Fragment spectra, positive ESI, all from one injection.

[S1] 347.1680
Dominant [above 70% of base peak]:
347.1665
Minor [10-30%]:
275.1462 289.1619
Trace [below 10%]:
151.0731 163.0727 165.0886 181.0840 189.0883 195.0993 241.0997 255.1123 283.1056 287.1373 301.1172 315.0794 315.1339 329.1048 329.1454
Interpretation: Tentative composition C14H28NaO8+. This ion alone may not settle the call. (p = 0.71). It comes off at 4.1 min.

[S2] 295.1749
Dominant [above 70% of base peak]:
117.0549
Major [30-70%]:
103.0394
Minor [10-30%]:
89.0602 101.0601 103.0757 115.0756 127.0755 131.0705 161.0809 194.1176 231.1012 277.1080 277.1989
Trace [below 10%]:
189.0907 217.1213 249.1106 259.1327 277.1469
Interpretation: Fragments: 127.0755 C7H11O2+, 117.0549 C5H9O3+, 103.0757 C5H11O2+, 103.0394 C4H7O3+. Likely formula C13H26O7 ([M+H]+, ion C13H27O7+). (p = 0.85). It comes off at 4.3 min.

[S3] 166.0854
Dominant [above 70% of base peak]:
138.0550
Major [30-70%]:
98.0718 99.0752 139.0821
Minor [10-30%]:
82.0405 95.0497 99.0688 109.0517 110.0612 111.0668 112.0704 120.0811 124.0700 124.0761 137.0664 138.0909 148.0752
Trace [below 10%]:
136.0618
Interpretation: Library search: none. Formula: undetermined. Precursor loses H2O to 148.0752, CO to 138.0909, C2H4 to 138.0550, CH2O2 to 120.0811. Small ions: 138.0909 C8H12NO+, 138.0550 C7H8NO2+, 98.0718 C4H8N3+. It comes off at 4.4 min.

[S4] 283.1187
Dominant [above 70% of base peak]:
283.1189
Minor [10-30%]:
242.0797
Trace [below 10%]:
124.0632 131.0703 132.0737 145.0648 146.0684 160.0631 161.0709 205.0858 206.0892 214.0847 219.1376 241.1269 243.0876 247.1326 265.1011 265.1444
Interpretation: Probably not a sample metabolite as such: calcium adduct ion, CaC11H24O4Na+. (p = 0.53). It comes off at 4.6 min.

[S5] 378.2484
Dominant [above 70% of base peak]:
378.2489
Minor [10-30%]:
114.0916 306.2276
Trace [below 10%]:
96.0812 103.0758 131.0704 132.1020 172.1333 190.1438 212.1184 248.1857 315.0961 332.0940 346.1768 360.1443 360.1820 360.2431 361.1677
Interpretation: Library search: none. Candidate ion formulas, none certain: C18H36NO7+ 0.82. Small ions: 131.0704 C6H11O3+, 114.0916 C6H12NO+, 96.0812 C6H10N+. It comes off at 4.6 min.

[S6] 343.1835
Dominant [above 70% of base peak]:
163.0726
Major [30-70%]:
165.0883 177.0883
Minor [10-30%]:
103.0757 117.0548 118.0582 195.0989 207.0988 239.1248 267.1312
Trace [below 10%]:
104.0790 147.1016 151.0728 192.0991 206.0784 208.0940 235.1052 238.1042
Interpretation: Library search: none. Formula: undetermined. Small ions: 117.0548 C5H9O3+, 103.0757 C5H11O2+. It comes off at 4.7 min.

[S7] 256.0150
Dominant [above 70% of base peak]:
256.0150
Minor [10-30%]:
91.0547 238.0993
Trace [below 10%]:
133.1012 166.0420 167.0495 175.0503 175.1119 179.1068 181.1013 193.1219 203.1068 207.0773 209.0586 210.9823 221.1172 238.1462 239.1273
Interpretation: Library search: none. Formula: undetermined. It comes off at 4.8 min.

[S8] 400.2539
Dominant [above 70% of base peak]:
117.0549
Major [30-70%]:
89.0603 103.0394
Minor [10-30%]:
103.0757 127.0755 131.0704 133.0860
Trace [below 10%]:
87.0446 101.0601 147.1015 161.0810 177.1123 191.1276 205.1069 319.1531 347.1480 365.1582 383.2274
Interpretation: Likely formula C17H34O9 ([M+NH4]+, ion C17H38NO9+). Likely class: Carboxylic acids and derivatives. (p = 0.81). It comes off at 4.8 min.
Candidates for C17H34O9 [M+NH4]+, with the chance of each: CCOCCOCCOCCOCCOCCOCCOCC(=O)OC: 0.39; CCOC(=O)CCOCCOCCOCCOCCOCCOCCO: 0.14; not listed: 0.47

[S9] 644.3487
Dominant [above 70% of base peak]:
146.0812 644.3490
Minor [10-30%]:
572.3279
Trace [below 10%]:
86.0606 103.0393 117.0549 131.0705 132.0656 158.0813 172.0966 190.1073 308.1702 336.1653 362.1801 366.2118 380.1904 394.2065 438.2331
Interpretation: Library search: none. Candidate ion formulas, none certain: C28H54NO15+ 0.80. If C28H54NO15+: main product ions: 572.3279 C25H50NO13+, 438.2331 C19H36NO10+, 190.1073 C8H16NO4+, 172.0966 C8H14NO3+, 103.0393 C4H7O3+. It comes off at 5.1 min.

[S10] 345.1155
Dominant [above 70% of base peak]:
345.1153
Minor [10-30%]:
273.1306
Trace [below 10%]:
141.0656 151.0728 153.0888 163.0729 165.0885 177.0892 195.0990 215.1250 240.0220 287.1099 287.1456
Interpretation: Tentative composition C13H22NaO9+. This ion alone may not settle the call. (p = 0.64). It comes off at 5.2 min.

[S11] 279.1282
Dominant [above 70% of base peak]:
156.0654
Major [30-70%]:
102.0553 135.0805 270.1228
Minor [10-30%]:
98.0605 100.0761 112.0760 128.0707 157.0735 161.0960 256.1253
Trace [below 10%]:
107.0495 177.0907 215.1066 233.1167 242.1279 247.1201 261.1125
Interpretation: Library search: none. Formula: undetermined. Small ions: 112.0760 C6H10NO+, 100.0761 C5H10NO+, 98.0605 C5H8NO+. It comes off at 5.2 min.

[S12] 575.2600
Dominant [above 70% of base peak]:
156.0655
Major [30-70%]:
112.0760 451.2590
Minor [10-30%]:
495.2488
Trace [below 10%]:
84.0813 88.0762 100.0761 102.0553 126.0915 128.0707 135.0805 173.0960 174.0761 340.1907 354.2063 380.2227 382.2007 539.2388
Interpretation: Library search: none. Candidate ion formulas, none certain: C29H39N2O10+ 0.20. Small ions: 174.0761 C7H12NO4+, 156.0655 C7H10NO3+, 112.0760 C6H10NO+. It comes off at 5.2 min.

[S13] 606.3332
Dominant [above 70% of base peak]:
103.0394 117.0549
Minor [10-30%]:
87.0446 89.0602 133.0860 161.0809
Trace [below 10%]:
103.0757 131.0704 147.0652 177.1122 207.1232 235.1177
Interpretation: Fragments: 161.0809 C7H13O4+, 133.0860 C6H13O3+, 117.0549 C5H9O3+, 103.0394 C4H7O3+, 89.0602 C4H9O2+, 87.0446 C4H7O2+. Likely COC(=O)COCCOCCOCCOCCOCCOCCOCCOCCOCCOCCOCC(=O)O (C25H48O15, [M+NH4]+). Likely class: Carboxylic acids and derivatives. (p = 0.71). It comes off at 5.3 min.
Candidates for C25H48O15 [M+NH4]+, with the chance of each: COC(=O)COCCOCCOCCOCCOCCOCCOCCOCCOCCOCCOCC(=O)O: 0.71; not listed: 0.29

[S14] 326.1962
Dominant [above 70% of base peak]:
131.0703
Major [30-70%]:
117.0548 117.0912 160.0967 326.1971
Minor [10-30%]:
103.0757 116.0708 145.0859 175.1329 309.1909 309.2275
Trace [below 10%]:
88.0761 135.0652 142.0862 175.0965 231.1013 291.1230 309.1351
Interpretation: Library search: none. Candidate ion formulas, none certain: C17H28NO5+ 0.79. Small ions: 160.0967 C7H14NO3+, 131.0703 C6H11O3+, 117.0548 C5H9O3+. It comes off at 5.3 min.

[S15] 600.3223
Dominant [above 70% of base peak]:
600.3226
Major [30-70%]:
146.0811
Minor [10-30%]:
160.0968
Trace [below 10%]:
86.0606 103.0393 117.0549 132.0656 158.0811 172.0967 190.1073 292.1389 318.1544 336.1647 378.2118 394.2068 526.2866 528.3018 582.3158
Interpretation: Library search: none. Candidate ion formulas, none certain: C26H50NO14+ 0.78. Small ions: 160.0968 C7H14NO3+, 146.0811 C6H12NO3+, 117.0549 C5H9O3+. It comes off at 5.3 min.

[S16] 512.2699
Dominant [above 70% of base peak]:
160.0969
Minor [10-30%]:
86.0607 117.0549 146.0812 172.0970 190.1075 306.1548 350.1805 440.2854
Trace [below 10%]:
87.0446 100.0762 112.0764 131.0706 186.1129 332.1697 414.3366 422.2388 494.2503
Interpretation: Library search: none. Candidate ion formulas, none certain: C22H42NO12+ 0.78. If C22H42NO12+: main product ions: 350.1805 C15H28NO8+, 306.1548 C13H24NO7+, 190.1075 C8H16NO4+, 172.0970 C8H14NO3+, 160.0969 C7H14NO3+, 117.0549 C5H9O3+. It comes off at 5.5 min.

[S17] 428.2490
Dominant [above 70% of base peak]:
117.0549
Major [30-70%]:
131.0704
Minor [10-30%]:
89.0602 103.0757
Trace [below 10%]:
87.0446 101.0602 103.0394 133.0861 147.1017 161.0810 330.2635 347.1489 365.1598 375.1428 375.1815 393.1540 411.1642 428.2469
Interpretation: Assigned ions: 131.0704 C6H11O3+, 117.0549 C5H9O3+, 89.0602 C4H9O2+. Likely formula C18H34O10 ([M+NH4]+, ion C18H38NO10+). (p = 0.81). It comes off at 5.5 min.
Candidates for C18H34O10 [M+NH4]+, with the chance of each: CCOC(=O)COCCOCCOCCOCCOCCOCC(=O)OCC: 0.23; COC(=O)CCOCCOCCOCCOCCOCCOCCC(=O)OC: 0.08; O=CCOCCOCCOCCOCCOCCOCCOCCOCC=O: 0.06; CCOC(=O)CCOCCOCCOCCOCCOCCOCC(=O)OC: 0.03; not listed: 0.60

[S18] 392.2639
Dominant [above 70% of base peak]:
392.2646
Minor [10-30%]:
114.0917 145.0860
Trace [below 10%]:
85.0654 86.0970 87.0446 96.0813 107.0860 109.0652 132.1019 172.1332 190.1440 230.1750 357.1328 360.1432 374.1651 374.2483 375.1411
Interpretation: Tentative composition C19H38NO7+. This spectrum alone may not be enough to confirm it. (p = 0.52). It comes off at 5.5 min.

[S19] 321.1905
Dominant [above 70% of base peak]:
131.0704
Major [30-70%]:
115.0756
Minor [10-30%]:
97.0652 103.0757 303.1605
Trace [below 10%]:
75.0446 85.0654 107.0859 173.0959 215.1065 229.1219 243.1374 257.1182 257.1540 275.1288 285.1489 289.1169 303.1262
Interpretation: Tentative composition C15H29O7+. This ion alone may not settle the call. (p = 0.58). It comes off at 5.6 min.

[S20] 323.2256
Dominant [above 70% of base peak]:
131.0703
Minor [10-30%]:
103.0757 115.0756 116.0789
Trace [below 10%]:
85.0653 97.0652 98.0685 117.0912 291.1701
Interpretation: Tentative composition C15H32NO6+. What was isolated is the M+1 isotope of that ion. (p = 0.73). It comes off at 5.7 min.

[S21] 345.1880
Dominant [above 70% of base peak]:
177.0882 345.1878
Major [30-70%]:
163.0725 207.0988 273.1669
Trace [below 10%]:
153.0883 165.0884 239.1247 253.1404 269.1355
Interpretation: Likely formula C15H30O7 ([M+Na]+, ion C15H30NaO7+). This ion alone may not settle the call. (p = 0.77). It comes off at 5.8 min.

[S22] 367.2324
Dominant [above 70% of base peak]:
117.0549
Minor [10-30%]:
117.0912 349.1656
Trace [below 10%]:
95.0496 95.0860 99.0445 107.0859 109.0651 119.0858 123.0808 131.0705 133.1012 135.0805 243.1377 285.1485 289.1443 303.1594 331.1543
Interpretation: Likely formula C17H34O8 ([M+H]+, ion C17H35O8+). (p = 0.82). It comes off at 5.9 min.

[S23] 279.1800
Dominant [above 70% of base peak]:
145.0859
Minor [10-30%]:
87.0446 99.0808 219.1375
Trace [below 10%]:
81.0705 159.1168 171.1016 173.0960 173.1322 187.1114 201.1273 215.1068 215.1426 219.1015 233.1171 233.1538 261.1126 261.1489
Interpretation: Likely formula C13H26O6 ([M+H]+, ion C13H27O6+). (p = 0.87). It comes off at 6.1 min.

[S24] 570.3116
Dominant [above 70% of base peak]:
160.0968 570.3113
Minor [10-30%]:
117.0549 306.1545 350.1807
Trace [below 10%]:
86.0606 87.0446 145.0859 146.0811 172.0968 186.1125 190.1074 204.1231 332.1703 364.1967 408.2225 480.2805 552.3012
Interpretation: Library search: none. Candidate ion formulas, none certain: C25H48NO13+ 0.84. Small ions: 160.0968 C7H14NO3+, 146.0811 C6H12NO3+, 117.0549 C5H9O3+. It comes off at 6.2 min.

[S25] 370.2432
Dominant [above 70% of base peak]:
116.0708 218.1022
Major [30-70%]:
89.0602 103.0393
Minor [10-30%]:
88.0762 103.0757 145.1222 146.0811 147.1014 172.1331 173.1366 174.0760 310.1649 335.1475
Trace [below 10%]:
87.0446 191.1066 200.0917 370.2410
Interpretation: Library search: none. Candidate ion formulas, none certain: C16H36NO8+ 0.82. Small ions: 116.0708 C5H10NO2+, 103.0393 C4H7O3+, 89.0602 C4H9O2+. Possible markers: 89.0602 (polyethylene glycol unit). It comes off at 6.2 min.

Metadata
Source given for the study: environmental samples
MS platform: Q Exactive
Preparation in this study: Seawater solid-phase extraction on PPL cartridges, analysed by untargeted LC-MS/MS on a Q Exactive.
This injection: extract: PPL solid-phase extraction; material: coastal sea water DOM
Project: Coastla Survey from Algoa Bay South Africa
